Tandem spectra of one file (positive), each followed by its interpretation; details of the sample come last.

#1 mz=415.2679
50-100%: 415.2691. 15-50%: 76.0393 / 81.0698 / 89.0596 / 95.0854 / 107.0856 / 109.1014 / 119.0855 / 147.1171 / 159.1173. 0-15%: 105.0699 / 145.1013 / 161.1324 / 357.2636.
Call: Small ions: 161.1324 C12H17+, 159.1173 C12H15+, 147.1171 C11H15+, 145.1013 C11H13+, 119.0855 C9H11+, 109.1014 C8H13+, 107.0856 C8H11+, 105.0699 C8H9+, 95.0854 C7H11+, 89.0596 C4H9O2+, 81.0698 C6H9+, 76.0393 C2H6NO2+. Commonly read as 89.0596 (polyethylene glycol unit), though other structures fit. Observed at 10.0 min.

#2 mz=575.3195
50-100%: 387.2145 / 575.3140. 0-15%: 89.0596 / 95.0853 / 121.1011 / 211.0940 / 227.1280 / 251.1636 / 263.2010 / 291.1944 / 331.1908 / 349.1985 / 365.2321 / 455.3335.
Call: Small ions: 121.1011 C9H13+, 95.0853 C7H11+, 89.0596 C4H9O2+. Candidate ion formulas, none certain: C30H48NaO9+ (97% of fragment height). Observed at 10.3 min.

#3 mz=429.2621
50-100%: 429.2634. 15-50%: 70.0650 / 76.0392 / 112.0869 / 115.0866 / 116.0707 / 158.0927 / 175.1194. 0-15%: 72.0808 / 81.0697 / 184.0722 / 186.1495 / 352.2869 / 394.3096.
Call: Small ions: 158.0927 C6H12N3O2+, 116.0707 C5H10NO2+, 115.0866 C5H11N2O+, 112.0869 C5H10N3+, 81.0697 C6H9+, 76.0392 C2H6NO2+, 72.0808 C4H10N+, 70.0650 C4H8N+. Commonly read as 70.0650 (proline immonium), though other structures fit. Observed at 9.1 min.

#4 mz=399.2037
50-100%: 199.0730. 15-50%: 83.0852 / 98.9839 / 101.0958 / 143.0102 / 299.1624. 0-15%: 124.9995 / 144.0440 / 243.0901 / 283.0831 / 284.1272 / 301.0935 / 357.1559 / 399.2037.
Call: Small ions: 101.0958 C6H13O+, 83.0852 C6H11+. Observed at 10.2 min.

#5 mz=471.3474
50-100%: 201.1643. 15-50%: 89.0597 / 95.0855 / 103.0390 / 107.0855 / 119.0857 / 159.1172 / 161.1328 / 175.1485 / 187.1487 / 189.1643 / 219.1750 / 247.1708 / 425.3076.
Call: Ion C30H47O4+, likely [M+H]+ of C30H46O4; structure open. Class: Prenol lipids. (p = 0.79). Observed at 9.4 min.
Ranked candidates: CC1(C)CCC2(C(=O)O)CCC3(C)C(=CCC4C5(C)CCC(=O)C(C)(CO)C5CCC43C)C2C1 as [M+H]+ (8%); C=C(C)C1CCC2(C(=O)O)CCC3(C)C(CCC4C5(C)CCC(=O)C(C)(C)C5C(O)CC43C)C12 as [M+H]+ (7%); Asiatic Acid, CC1CCC2(C(=O)O)CCC3(C)C(=CCC4C5(C)CC(O)C(O)C(C)(CO)C5CCC43C)C2C1C as [M+H-H2O]+ (3%); something else (82%)
Assigned peaks: 95.0855: C7H11+; 103.0390: C4H7O3+; 107.0855: C8H11+; 119.0857: C9H11+; 159.1172: C12H15+; 161.1328: C12H17+; 175.1485: C13H19+; 187.1487: C14H19+; 189.1643: C14H21+; 201.1643: C15H21+; 219.1750: C15H23O+

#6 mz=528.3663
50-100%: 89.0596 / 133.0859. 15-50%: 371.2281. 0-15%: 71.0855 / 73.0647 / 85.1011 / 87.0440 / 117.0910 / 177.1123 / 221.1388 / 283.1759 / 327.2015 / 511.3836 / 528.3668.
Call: Candidate ion formulas, none certain: C25H55NO8P+ (88% of fragment height). Top candidate: [M+H]+ of C25H54NO8P. If C25H55NO8P+: assigned ions: 177.1123 C8H17O4+, 133.0859 C6H13O3+, 89.0596 C4H9O2+, 87.0440 C4H7O2+, 85.1011 C6H13+, 71.0855 C5H11+. Observed at 10.2 min.

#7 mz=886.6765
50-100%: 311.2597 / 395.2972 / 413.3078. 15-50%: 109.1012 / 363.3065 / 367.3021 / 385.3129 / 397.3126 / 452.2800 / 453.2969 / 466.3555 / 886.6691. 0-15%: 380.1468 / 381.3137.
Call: Small ions: 109.1012 C8H13+. Observed at 9.7 min.

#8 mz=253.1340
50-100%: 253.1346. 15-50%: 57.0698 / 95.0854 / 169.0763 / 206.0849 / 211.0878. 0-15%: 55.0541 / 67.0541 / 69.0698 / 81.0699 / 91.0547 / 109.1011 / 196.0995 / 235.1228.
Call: Ion C16H17N2O+, likely [M+H]+ of C16H16N2O; structure open. (p = 0.71). Observed at 10.1 min.
Assigned peaks: 55.0541: C4H7+ (loss of C12H10N2O); 57.0698: C4H9+ (loss of C12H8N2O); 67.0541: C5H7+ (loss of C11H10N2O); 69.0698: C5H9+ (loss of C11H8N2O); 81.0699: C6H9+ (loss of C10H8N2O); 91.0547: C7H7+ (loss of C9H10N2O); 95.0854: C7H11+ (loss of C9H6N2O); 109.1011: C8H13+ (loss of C8H4N2O); 169.0763: C11H9N2+ (loss of C5H8O); 196.0995: C13H12N2+•; 206.0849: C14H10N2+•; 235.1228: C16H15N2+ (loss of H2O); 253.1346: C16H17N2O+ (precursor)

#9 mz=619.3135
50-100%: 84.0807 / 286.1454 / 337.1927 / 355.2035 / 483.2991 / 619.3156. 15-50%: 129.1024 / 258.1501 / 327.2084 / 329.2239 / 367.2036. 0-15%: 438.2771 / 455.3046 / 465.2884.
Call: Small ions: 129.1024 C6H13N2O+, 84.0807 C5H10N+. Commonly read as 84.0807 (lysine or pipecolate immonium), though other structures fit. Candidate ion formulas, none certain: C26H47N6O9S+ (100% of fragment height). Observed at 9.3 min.

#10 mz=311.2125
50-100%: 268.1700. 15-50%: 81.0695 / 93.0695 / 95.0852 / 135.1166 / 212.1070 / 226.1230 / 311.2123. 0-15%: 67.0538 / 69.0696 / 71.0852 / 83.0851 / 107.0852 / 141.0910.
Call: Candidate ion formulas, none certain: C20H27N2O+ (92% of fragment height). Top candidate: [M+H]+ of C20H26N2O. If C20H27N2O+: peaks explained: 268.1700 C18H22NO+, 226.1230 C15H16NO+, 212.1070 C14H14NO+, 135.1166 C10H15+, 107.0852 C8H11+, 95.0852 C7H11+, 93.0695 C7H9+, 83.0851 C6H11+, 81.0695 C6H9+, 71.0852 C5H11+, 69.0696 C5H9+, 67.0538 C5H7+. Observed at 9.5 min.

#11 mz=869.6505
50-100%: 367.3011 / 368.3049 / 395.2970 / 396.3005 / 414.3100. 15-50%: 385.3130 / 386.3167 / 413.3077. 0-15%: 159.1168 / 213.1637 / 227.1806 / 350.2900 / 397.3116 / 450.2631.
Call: Small ions: 159.1168 C12H15+. Observed at 9.7 min.

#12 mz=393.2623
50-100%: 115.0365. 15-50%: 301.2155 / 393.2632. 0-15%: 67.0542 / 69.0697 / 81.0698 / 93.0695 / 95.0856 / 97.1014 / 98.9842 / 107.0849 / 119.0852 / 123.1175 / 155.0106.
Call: Small ions: 95.0856 C7H11+. Candidate ion formulas, none certain: C21H38NaO5+ (96% of fragment height). Observed at 9.6 min.

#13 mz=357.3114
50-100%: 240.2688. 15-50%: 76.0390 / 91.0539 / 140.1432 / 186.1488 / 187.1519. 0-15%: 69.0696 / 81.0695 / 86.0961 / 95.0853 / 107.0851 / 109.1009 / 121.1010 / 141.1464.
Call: Ion formula probably C20H41N2O3+. A better scan would help confirm this. (p = 0.57). Observed at 9.3 min.
Ranked candidates for C20H40N2O3 [M+H]+: N6-myristoyl lysine, CCCCCCCCCCCCCC(=O)NCCCCC(N)C(=O)O (7%); Lys-C14:0, CCCCCCCCCCCCCC(=O)NC(CCCCN)C(=O)O (7%); something else (86%)
Assigned peaks: 69.0696: C5H9+; 76.0390: C2H6NO2+; 81.0695: C6H9+; 86.0961: C5H12N+; 91.0539: C7H7+; 95.0853: C7H11+; 107.0851: C8H11+; 109.1009: C8H13+; 121.1010: C9H13+; 140.1432: C9H18N+; 186.1488: C10H20NO2+ (loss of C10H21NO); 240.2688: C16H34N+ (loss of C4H7NO3)

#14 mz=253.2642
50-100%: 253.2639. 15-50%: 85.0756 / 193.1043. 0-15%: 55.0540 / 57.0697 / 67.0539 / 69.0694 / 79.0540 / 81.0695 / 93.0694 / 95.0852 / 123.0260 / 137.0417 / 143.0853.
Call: Ion formula probably C16H33N2+. (p = 0.59). Observed at 9.1 min.
Assigned peaks: 55.0540: C4H7+ (loss of C12H26N2); 57.0697: C4H9+ (loss of C12H24N2); 67.0539: C5H7+ (loss of C11H26N2); 69.0694: C5H9+ (loss of C11H24N2); 79.0540: C6H7+ (loss of C10H26N2); 81.0695: C6H9+ (loss of C10H24N2); 85.0756: C4H9N2+ (loss of C12H24); 93.0694: C7H9+ (loss of C9H24N2); 95.0852: C7H11+ (loss of C9H22N2); 253.2639: C16H33N2+ (precursor)

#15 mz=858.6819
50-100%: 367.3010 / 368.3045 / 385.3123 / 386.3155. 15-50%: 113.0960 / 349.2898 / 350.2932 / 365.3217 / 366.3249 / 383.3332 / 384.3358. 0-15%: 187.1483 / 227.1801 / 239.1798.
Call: Ion formula probably C52H92NO8+. Another ion of the same compound would help confirm this. Observed at 9.8 min.

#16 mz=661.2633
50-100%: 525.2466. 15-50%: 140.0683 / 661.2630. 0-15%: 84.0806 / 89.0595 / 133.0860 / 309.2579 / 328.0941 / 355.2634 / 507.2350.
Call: Small ions: 133.0860 C6H13O3+, 89.0595 C4H9O2+. Observed at 9.1 min.

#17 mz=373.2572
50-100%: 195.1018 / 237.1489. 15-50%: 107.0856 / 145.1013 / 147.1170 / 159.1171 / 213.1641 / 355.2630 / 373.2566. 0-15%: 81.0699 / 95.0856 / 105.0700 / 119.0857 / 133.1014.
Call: Small ions: 159.1171 C12H15+, 147.1170 C11H15+, 145.1013 C11H13+, 133.1014 C10H13+, 119.0857 C9H11+, 107.0856 C8H11+, 105.0700 C8H9+, 95.0856 C7H11+, 81.0699 C6H9+. Observed at 9.3 min.

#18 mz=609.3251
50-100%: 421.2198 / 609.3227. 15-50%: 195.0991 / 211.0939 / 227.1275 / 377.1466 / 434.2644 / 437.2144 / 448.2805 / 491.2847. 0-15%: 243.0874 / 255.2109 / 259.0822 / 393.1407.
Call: Not annotated. Observed at 9.4 min.

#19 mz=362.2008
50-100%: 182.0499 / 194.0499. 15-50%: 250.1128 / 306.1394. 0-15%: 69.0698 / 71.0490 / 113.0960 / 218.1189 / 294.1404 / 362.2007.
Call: Small ions: 113.0960 C7H13O+, 69.0698 C5H9+. Observed at 9.9 min.

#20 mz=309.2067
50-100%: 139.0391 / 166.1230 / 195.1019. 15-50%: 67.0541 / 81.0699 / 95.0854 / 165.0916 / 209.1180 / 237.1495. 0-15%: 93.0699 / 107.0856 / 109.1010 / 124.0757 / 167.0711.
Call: Ion formula probably C18H29O4+. (p = 0.80). Observed at 9.8 min.
Assigned peaks: 67.0541: C5H7+; 81.0699: C6H9+; 93.0699: C7H9+; 95.0854: C7H11+; 107.0856: C8H11+; 109.1010: C8H13+; 139.0391: C7H7O3+ (loss of C11H22O); 165.0916: C10H13O2+ (loss of C8H16O2); 167.0711: C9H11O3+ (loss of C9H18O); 195.1019: C11H15O3+ (loss of C7H14O); 209.1180: C12H17O3+ (loss of C6H12O); 237.1495: C14H21O3+ (loss of C4H8O)

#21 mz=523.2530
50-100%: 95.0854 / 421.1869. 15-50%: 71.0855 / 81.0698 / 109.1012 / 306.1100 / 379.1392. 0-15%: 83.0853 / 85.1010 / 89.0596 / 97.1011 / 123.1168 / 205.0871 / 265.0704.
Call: Ion formula probably C26H36N4NaO6+. Another ion of the same compound would help confirm this. (p = 0.76). Observed at 10.2 min.
Assigned peaks: 71.0855: C5H11+; 81.0698: C6H9+; 83.0853: C6H11+; 85.1010: C6H13+; 95.0854: C7H11+; 97.1011: C7H13+; 109.1012: C8H13+; 123.1168: C9H15+; 306.1100: C17H17NNaO3+; 421.1869: C23H25N4O4+ (loss of C3H11NaO2)

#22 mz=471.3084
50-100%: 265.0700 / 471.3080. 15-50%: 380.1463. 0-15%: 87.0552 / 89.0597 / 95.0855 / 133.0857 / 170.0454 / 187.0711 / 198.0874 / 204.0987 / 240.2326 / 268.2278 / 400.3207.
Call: Ion formula C27H44NaO5+; adduct and structure open. Another ion of the same compound would help confirm this. Observed at 9.7 min.

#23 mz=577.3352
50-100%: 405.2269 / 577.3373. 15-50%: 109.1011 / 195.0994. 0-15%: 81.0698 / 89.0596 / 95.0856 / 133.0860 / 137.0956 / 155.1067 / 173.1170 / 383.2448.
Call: Ion formula probably C30H50NaO9+. Observed at 10.2 min.
Assigned peaks: 89.0596: C4H9O2+; 109.1011: C8H13+; 155.1067: C9H15O2+; 195.0994: C9H16NaO3+; 405.2269: C23H33O6+ (loss of C7H17NaO3); 577.3373: C30H50NaO9+ (precursor)

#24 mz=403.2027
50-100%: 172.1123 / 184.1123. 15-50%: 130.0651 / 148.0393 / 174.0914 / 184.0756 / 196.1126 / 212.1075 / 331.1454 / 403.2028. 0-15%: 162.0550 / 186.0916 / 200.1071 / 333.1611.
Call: Candidate ion formulas, none certain: C25H27N2O3+ (100% of fragment height). Top candidate: [M+H]+ of C25H26N2O3. If C25H27N2O3+: main product ions: 333.1611 C21H21N2O2+, 331.1454 C21H19N2O2+, 212.1075 C14H14NO+, 200.1071 C13H14NO+, 196.1126 C14H14N+, 186.0916 C12H12NO+, 184.1123 C13H14N+, 184.0756 C12H10NO+, 174.0914 C11H12NO+, 172.1123 C12H14N+, 162.0550 C9H8NO2+, 148.0393 C8H6NO2+, 130.0651 C9H8N+. Observed at 9.5 min.

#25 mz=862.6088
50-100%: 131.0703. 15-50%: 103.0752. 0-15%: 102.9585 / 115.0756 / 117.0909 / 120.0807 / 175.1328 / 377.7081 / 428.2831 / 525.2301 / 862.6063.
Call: Ion formula probably C42H88NO16+. (p = 0.57). Observed at 10.1 min.
Ranked candidates for C42H84O16 [M+NH4]+: CC(O)COC(C)COC(C)COC(C)COC(C)COC(C)COC(C)COC(C)COC(C)COC(C)COC(C)COC(C)COC(C)COC(C)C(=O)O (in silico) (8%); CC(O)COC(C)COC(C)COC(C)COC(C)COC(C)COC(C)COC(C)COC(C)COC(C)COC(C)COC(C)COC(C)COCCC(=O)O (5%); something else (87%)
Assigned peaks: 103.0752: C5H11O2+; 117.0909: C6H13O2+; 131.0703: C6H11O3+; 862.6063: C42H88NO16+ (precursor)

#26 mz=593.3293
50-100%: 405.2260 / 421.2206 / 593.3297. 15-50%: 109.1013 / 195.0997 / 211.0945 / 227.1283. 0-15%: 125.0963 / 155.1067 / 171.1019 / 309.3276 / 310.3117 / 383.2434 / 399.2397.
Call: Ion formula probably C30H50NaO10+. Observed at 9.8 min.
Assigned peaks: 109.1013: C8H13+; 125.0963: C8H13O+; 155.1067: C9H15O2+; 171.1019: C9H15O3+; 195.0997: C9H16NaO3+; 211.0945: C9H16NaO4+; 227.1283: C12H19O4+; 383.2434: C21H35O6+; 593.3297: C30H50NaO10+ (precursor)

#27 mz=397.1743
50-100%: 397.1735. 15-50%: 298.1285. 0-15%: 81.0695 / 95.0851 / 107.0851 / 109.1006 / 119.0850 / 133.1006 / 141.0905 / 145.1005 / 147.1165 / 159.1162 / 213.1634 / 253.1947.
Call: Small ions: 159.1162 C12H15+, 147.1165 C11H15+, 133.1006 C10H13+, 119.0850 C9H11+, 109.1006 C8H13+, 107.0851 C8H11+, 95.0851 C7H11+, 81.0695 C6H9+. Candidate ion formulas, none certain: C20H26N2NaO5+ (95% of fragment height). Observed at 9.2 min.

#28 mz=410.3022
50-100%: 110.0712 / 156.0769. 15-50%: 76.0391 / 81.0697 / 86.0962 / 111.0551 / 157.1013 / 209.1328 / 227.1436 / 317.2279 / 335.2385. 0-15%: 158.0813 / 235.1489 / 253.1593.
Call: Ion formula probably C22H40N3O4+. Class: Carboxylic acids and derivatives. (p = 0.58). Observed at 9.1 min.
Ranked candidates for C22H39N3O4 [M+H]+: 3-hydroxyhexadecanoyl histidine, CCCCCCCCCCCCCC(O)CC(=O)NC(Cc1cnc[nH]1)C(=O)O (in silico) (13%); something else (87%)
Assigned peaks: 76.0391: C2H6NO2+; 81.0697: C6H9+; 86.0962: C5H12N+; 110.0712: C5H8N3+; 111.0551: C5H7N2O+; 156.0769: C6H10N3O2+; 157.1013: C12H13+; 209.1328: C16H17+

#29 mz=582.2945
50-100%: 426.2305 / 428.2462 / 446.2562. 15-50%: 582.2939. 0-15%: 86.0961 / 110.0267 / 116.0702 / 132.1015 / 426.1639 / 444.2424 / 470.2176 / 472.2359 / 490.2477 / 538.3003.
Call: Small ions: 116.0702 C5H10NO2+, 86.0961 C5H12N+. Observed at 9.6 min.

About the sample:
Species: Burkholderia
Instrument: Orbitrap ID-X
Medium: 2S4G
Method: Orbitrap ID-X LC-MS/MS
Extract: butanol
Dataset: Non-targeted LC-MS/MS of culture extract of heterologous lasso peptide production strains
